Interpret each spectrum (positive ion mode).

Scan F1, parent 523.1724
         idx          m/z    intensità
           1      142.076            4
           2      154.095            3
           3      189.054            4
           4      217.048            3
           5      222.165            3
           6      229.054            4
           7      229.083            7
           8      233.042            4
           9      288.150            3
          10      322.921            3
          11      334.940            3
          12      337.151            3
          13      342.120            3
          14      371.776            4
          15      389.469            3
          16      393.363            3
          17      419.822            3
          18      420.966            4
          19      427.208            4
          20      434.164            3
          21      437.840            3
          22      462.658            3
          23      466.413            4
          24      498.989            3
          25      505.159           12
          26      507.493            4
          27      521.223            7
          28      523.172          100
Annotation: Ion formula probably C30H28NaO7+. A better scan would help confirm this. Retention 341 s.

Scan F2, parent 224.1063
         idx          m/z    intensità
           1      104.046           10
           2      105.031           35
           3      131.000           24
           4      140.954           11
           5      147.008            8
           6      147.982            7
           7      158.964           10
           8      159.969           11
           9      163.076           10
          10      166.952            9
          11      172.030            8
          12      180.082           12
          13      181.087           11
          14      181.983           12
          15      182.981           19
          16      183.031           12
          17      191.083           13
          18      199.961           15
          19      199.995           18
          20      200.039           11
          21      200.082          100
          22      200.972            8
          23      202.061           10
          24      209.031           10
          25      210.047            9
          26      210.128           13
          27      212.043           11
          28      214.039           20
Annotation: Composition C15H14NO+; not identified further. A better scan would help confirm this. Much of the strong signal is not assigned to this ion. Retention 344 s.

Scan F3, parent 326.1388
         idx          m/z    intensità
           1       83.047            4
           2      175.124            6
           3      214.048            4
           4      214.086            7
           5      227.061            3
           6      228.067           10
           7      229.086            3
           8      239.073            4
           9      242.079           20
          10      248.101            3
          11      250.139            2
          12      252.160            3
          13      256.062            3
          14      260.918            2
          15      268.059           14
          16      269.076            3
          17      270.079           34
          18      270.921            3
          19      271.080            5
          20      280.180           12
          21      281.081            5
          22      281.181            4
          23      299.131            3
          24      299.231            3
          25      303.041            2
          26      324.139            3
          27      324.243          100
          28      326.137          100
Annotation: Ion formula probably C19H20NO4+. A better scan would help confirm this. Retention 343 s.

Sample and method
Species: Citrus sinensis
Acquired on: maXis 4G
Preparation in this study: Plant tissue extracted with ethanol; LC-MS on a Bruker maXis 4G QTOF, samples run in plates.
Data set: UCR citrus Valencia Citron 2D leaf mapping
